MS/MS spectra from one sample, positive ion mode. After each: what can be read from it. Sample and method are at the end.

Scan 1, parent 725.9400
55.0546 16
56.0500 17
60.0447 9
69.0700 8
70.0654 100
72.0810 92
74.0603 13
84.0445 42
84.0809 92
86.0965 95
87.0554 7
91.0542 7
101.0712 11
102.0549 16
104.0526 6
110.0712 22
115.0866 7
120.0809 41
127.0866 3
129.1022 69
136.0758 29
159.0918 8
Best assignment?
By mass alone: 159.0918 C10H11N2+, 136.0758 C8H10NO+, 129.1022 C6H13N2O+, 120.0809 C8H10N+, 115.0866 C5H11N2O+, 110.0712 C5H8N3+, 102.0549 C4H8NO2+, 101.0712 C4H9N2O+, 91.0542 C7H7+, 87.0554 C3H7N2O+, 86.0965 C5H12N+, 84.0809 C5H10N+, 84.0445 C4H6NO+, 74.0603 C3H8NO+, 72.0810 C4H10N+, 70.0654 C4H8N+, 69.0700 C5H9+, 60.0447 C2H6NO+, 56.0500 C3H6N+, 55.0546 C4H7+. Often a marker: 136.0758 (tyrosine immonium), 120.0809 (phenylalanine immonium), 110.0712 (histidine immonium); isomers are possible. No formula scored well. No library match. Retention time: 248 s.

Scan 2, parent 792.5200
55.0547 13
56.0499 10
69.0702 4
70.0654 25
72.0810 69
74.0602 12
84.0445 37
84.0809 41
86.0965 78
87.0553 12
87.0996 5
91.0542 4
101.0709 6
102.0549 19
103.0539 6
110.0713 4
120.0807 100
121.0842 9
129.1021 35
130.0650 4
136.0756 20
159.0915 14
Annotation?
By mass alone: 159.0915 C10H11N2+, 136.0756 C8H10NO+, 129.1021 C6H13N2O+, 120.0807 C8H10N+, 103.0539 C8H7+, 102.0549 C4H8NO2+, 101.0709 C4H9N2O+, 87.0553 C3H7N2O+, 86.0965 C5H12N+, 84.0809 C5H10N+, 84.0445 C4H6NO+, 74.0602 C3H8NO+, 72.0810 C4H10N+, 70.0654 C4H8N+, 56.0499 C3H6N+, 55.0547 C4H7+. Often a marker: 136.0756 (tyrosine immonium), 120.0807 (phenylalanine immonium), 86.0965 (leucine or isoleucine immonium); isomers are possible. No formula scored well. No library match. Retention time: 253 s.

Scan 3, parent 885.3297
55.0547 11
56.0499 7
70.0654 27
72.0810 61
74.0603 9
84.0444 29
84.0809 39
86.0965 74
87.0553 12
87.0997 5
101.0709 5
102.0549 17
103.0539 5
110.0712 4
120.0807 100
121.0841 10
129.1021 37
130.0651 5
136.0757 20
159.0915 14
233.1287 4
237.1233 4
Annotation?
By mass alone: 159.0915 C10H11N2+, 136.0757 C8H10NO+, 130.0651 C9H8N+, 120.0807 C8H10N+, 103.0539 C8H7+, 102.0549 C4H8NO2+, 101.0709 C4H9N2O+, 87.0553 C3H7N2O+, 86.0965 C5H12N+, 84.0809 C5H10N+, 84.0444 C4H6NO+, 74.0603 C3H8NO+, 72.0810 C4H10N+, 70.0654 C4H8N+, 56.0499 C3H6N+, 55.0547 C4H7+. Often a marker: 136.0757 (tyrosine immonium), 120.0807 (phenylalanine immonium), 86.0965 (leucine or isoleucine immonium); isomers are possible. No formula scored well. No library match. Retention time: 250 s.

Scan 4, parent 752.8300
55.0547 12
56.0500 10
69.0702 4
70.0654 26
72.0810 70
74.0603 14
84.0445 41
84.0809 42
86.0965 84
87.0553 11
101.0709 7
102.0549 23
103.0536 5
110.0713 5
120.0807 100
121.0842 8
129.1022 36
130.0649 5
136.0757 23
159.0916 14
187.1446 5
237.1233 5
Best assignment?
By mass alone: 159.0916 C10H11N2+, 136.0757 C8H10NO+, 129.1022 C6H13N2O+, 120.0807 C8H10N+, 110.0713 C5H8N3+, 103.0536 C8H7+, 102.0549 C4H8NO2+, 101.0709 C4H9N2O+, 87.0553 C3H7N2O+, 86.0965 C5H12N+, 84.0809 C5H10N+, 84.0445 C4H6NO+, 74.0603 C3H8NO+, 72.0810 C4H10N+, 70.0654 C4H8N+, 56.0500 C3H6N+, 55.0547 C4H7+. Often a marker: 136.0757 (tyrosine immonium), 120.0807 (phenylalanine immonium), 86.0965 (leucine or isoleucine immonium); isomers are possible. No formula scored well. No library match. Retention time: 253 s.

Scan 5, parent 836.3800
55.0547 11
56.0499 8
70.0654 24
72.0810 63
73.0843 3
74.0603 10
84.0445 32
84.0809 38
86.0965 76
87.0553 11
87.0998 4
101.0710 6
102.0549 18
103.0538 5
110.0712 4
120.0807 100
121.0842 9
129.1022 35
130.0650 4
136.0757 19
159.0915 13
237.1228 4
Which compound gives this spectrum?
By mass alone: 159.0915 C10H11N2+, 136.0757 C8H10NO+, 129.1022 C6H13N2O+, 120.0807 C8H10N+, 102.0549 C4H8NO2+, 101.0710 C4H9N2O+, 87.0553 C3H7N2O+, 86.0965 C5H12N+, 84.0809 C5H10N+, 84.0445 C4H6NO+, 74.0603 C3H8NO+, 72.0810 C4H10N+, 70.0654 C4H8N+, 56.0499 C3H6N+, 55.0547 C4H7+. Often a marker: 136.0757 (tyrosine immonium), 120.0807 (phenylalanine immonium), 86.0965 (leucine or isoleucine immonium); isomers are possible. No formula scored well. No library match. Retention time: 255 s.

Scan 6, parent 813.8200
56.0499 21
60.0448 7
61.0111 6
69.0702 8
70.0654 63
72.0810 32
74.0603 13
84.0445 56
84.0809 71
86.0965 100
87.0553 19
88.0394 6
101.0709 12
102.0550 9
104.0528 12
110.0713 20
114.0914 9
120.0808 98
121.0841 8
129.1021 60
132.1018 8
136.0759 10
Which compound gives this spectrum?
By mass alone: 136.0759 C8H10NO+, 129.1021 C6H13N2O+, 120.0808 C8H10N+, 114.0914 C6H12NO+, 110.0713 C5H8N3+, 102.0550 C4H8NO2+, 101.0709 C4H9N2O+, 88.0394 C3H6NO2+, 87.0553 C3H7N2O+, 86.0965 C5H12N+, 84.0809 C5H10N+, 84.0445 C4H6NO+, 74.0603 C3H8NO+, 72.0810 C4H10N+, 70.0654 C4H8N+, 69.0702 C5H9+, 60.0448 C2H6NO+, 56.0499 C3H6N+. Often a marker: 120.0808 (phenylalanine immonium), 110.0713 (histidine immonium), 86.0965 (leucine or isoleucine immonium); isomers are possible. No formula scored well. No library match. Retention time: 255 s.

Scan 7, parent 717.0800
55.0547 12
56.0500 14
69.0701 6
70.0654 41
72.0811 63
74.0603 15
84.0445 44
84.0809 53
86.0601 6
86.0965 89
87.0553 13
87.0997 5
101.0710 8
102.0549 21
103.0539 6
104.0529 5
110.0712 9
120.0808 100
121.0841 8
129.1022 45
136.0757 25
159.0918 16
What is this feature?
By mass alone: 159.0918 C10H11N2+, 136.0757 C8H10NO+, 129.1022 C6H13N2O+, 120.0808 C8H10N+, 110.0712 C5H8N3+, 103.0539 C8H7+, 102.0549 C4H8NO2+, 101.0710 C4H9N2O+, 87.0553 C3H7N2O+, 86.0965 C5H12N+, 86.0601 C4H8NO+, 84.0809 C5H10N+, 84.0445 C4H6NO+, 74.0603 C3H8NO+, 72.0811 C4H10N+, 70.0654 C4H8N+, 69.0701 C5H9+, 56.0500 C3H6N+, 55.0547 C4H7+. Often a marker: 159.0918 (tryptophan immonium), 136.0757 (tyrosine immonium), 120.0808 (phenylalanine immonium); isomers are possible. No formula scored well. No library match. Retention time: 250 s.

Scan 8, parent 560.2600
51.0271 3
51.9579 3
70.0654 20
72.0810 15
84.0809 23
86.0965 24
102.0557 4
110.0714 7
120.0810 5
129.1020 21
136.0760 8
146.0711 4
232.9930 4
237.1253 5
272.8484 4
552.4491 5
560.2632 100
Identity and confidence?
By mass alone: 146.0711 C8H8N3+, 136.0760 C8H10NO+, 120.0810 C8H10N+, 110.0714 C5H8N3+, 102.0557 C4H8NO2+, 86.0965 C5H12N+, 84.0809 C5H10N+, 72.0810 C4H10N+, 70.0654 C4H8N+. Often a marker: 136.0760 (tyrosine immonium), 120.0810 (phenylalanine immonium), 110.0714 (histidine immonium); isomers are possible. Tentative formulas, best first: C28H38N3O9+, score 0.15. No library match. Retention time: 256 s.

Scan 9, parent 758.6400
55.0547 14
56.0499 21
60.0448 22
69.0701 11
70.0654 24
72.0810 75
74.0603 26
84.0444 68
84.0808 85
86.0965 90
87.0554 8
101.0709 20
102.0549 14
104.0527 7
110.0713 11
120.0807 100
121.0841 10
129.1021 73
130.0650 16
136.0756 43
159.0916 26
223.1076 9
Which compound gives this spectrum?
By mass alone: 159.0916 C10H11N2+, 136.0756 C8H10NO+, 130.0650 C9H8N+, 129.1021 C6H13N2O+, 120.0807 C8H10N+, 110.0713 C5H8N3+, 102.0549 C4H8NO2+, 101.0709 C4H9N2O+, 87.0554 C3H7N2O+, 86.0965 C5H12N+, 84.0808 C5H10N+, 84.0444 C4H6NO+, 74.0603 C3H8NO+, 72.0810 C4H10N+, 70.0654 C4H8N+, 69.0701 C5H9+, 60.0448 C2H6NO+, 56.0499 C3H6N+, 55.0547 C4H7+. Often a marker: 159.0916 (tryptophan immonium), 136.0756 (tyrosine immonium), 130.0650 (indole methylene); isomers are possible. Tentative formulas, best first: C46H84N3O5+, score 0.09. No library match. Retention time: 240 s.

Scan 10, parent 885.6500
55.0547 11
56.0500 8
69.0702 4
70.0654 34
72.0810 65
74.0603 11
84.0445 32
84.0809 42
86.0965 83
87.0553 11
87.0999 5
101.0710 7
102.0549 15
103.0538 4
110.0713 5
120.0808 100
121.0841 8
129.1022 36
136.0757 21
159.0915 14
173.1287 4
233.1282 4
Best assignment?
By mass alone: 159.0915 C10H11N2+, 136.0757 C8H10NO+, 129.1022 C6H13N2O+, 120.0808 C8H10N+, 110.0713 C5H8N3+, 102.0549 C4H8NO2+, 101.0710 C4H9N2O+, 87.0553 C3H7N2O+, 86.0965 C5H12N+, 84.0809 C5H10N+, 84.0445 C4H6NO+, 74.0603 C3H8NO+, 72.0810 C4H10N+, 70.0654 C4H8N+, 56.0500 C3H6N+, 55.0547 C4H7+. Often a marker: 136.0757 (tyrosine immonium), 120.0808 (phenylalanine immonium), 86.0965 (leucine or isoleucine immonium); isomers are possible. No formula scored well. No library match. Retention time: 259 s.

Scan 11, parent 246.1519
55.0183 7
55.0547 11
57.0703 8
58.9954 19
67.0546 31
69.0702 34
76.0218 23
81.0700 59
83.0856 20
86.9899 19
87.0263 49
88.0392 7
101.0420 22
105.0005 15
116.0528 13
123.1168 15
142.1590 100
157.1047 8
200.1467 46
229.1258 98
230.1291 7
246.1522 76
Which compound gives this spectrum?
Likely 2-octyl-1,3-thiazolidine-4-carboxylic acid, CCCCCCCCC1NC(C(=O)O)CS1 (C12H23NO2S, [M+H]+). Retention time: 258 s.
Structure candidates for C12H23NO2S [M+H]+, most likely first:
2-octyl-1,3-thiazolidine-4-carboxylic acid, CCCCCCCCC1NC(C(=O)O)CS1, p=70%
none of these, p=30%
Peak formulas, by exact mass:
246.1522 = C12H24NO2S+ (precursor)
229.1258 = C12H21O2S+ (loss of NH3)
200.1467 = C11H22NS+ (loss of CH2O2)
157.1047 = C9H17S+ (loss of C3H7NO2)
142.1590 = C9H20N+ (loss of C3H4O2S)
123.1168 = C9H15+ (loss of C3H9NO2S)
116.0528 = C5H10NS+ (loss of C7H14O2)
105.0005 = C3H5O2S+ (loss of C9H19N)
101.0420 = C5H9S+ (loss of C7H15NO2)
88.0392 = C3H6NO2+ (loss of C9H18S)
87.0263 = C4H7S+ (loss of C8H17NO2)
86.9899 = C3H3OS+ (loss of C9H21NO)
83.0856 = C6H11+ (loss of C6H13NO2S)
81.0700 = C6H9+ (loss of C6H15NO2S)
76.0218 = C2H6NS+ (loss of C10H18O2)
69.0702 = C5H9+ (loss of C7H15NO2S)
67.0546 = C5H7+ (loss of C7H17NO2S)
58.9954 = C2H3S+ (loss of C10H21NO2)
57.0703 = C4H9+ (loss of C8H15NO2S)
55.0547 = C4H7+ (loss of C8H17NO2S)
55.0183 = C3H3O+ (loss of C9H21NOS)

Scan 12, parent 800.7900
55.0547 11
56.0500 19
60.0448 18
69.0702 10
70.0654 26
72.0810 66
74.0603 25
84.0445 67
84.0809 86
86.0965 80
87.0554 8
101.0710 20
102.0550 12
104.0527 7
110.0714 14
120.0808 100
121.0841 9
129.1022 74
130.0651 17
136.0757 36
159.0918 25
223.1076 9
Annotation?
By mass alone: 159.0918 C10H11N2+, 136.0757 C8H10NO+, 130.0651 C9H8N+, 129.1022 C6H13N2O+, 120.0808 C8H10N+, 110.0714 C5H8N3+, 102.0550 C4H8NO2+, 101.0710 C4H9N2O+, 87.0554 C3H7N2O+, 86.0965 C5H12N+, 84.0809 C5H10N+, 84.0445 C4H6NO+, 74.0603 C3H8NO+, 72.0810 C4H10N+, 70.0654 C4H8N+, 69.0702 C5H9+, 60.0448 C2H6NO+, 56.0500 C3H6N+, 55.0547 C4H7+. Often a marker: 159.0918 (tryptophan immonium), 136.0757 (tyrosine immonium), 130.0651 (indole methylene); isomers are possible. No formula scored well. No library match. Retention time: 243 s.

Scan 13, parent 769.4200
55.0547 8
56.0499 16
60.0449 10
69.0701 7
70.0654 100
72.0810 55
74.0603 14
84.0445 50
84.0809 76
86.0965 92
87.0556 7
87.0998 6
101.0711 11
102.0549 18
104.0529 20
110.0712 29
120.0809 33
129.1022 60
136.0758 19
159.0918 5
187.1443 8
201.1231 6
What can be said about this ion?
By mass alone: 159.0918 C10H11N2+, 136.0758 C8H10NO+, 129.1022 C6H13N2O+, 120.0809 C8H10N+, 110.0712 C5H8N3+, 102.0549 C4H8NO2+, 101.0711 C4H9N2O+, 87.0556 C3H7N2O+, 86.0965 C5H12N+, 84.0809 C5H10N+, 84.0445 C4H6NO+, 74.0603 C3H8NO+, 72.0810 C4H10N+, 70.0654 C4H8N+, 69.0701 C5H9+, 60.0449 C2H6NO+, 56.0499 C3H6N+, 55.0547 C4H7+. Often a marker: 136.0758 (tyrosine immonium), 120.0809 (phenylalanine immonium), 110.0712 (histidine immonium); isomers are possible. No formula scored well. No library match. Retention time: 259 s.

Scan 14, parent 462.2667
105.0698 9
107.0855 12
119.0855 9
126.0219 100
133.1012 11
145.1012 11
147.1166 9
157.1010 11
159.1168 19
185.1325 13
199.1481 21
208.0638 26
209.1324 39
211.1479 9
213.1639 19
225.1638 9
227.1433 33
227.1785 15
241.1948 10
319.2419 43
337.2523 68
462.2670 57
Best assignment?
Tentative composition C26H40NO4S+. Retention time: 251 s.
Peak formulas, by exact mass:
462.2670 = C26H40NO4S+ (precursor)
337.2523 = C24H33O+ (loss of C2H7NO3S)
319.2419 = C24H31+ (loss of C2H9NO4S)
241.1948 = C18H25+
227.1785 = C17H23+
227.1433 = C16H19O+
225.1638 = C17H21+
213.1639 = C16H21+
211.1479 = C16H19+
209.1324 = C16H17+
208.0638 = C7H14NO4S+
199.1481 = C15H19+
185.1325 = C14H17+
159.1168 = C12H15+
157.1010 = C12H13+
147.1166 = C11H15+
145.1012 = C11H13+
133.1012 = C10H13+
126.0219 = C2H8NO3S+
119.0855 = C9H11+
107.0855 = C8H11+
105.0698 = C8H9+

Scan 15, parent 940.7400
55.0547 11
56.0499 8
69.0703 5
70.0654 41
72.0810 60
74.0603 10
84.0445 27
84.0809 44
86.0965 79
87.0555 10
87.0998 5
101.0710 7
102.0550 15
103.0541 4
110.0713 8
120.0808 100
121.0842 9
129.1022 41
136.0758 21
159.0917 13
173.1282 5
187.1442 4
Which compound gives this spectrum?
By mass alone: 159.0917 C10H11N2+, 136.0758 C8H10NO+, 129.1022 C6H13N2O+, 120.0808 C8H10N+, 110.0713 C5H8N3+, 102.0550 C4H8NO2+, 101.0710 C4H9N2O+, 87.0555 C3H7N2O+, 86.0965 C5H12N+, 84.0809 C5H10N+, 84.0445 C4H6NO+, 74.0603 C3H8NO+, 72.0810 C4H10N+, 70.0654 C4H8N+, 56.0499 C3H6N+, 55.0547 C4H7+. Often a marker: 136.0758 (tyrosine immonium), 120.0808 (phenylalanine immonium), 86.0965 (leucine or isoleucine immonium); isomers are possible. No formula scored well. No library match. Retention time: 260 s.

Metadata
Species: Mus musculus
Instrument: Q Exactive
Method: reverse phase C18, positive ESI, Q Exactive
Material: ileum
Extract: methanol-water (1:1)
Data set: ABX 3D Mouse Plates 1-16
Repository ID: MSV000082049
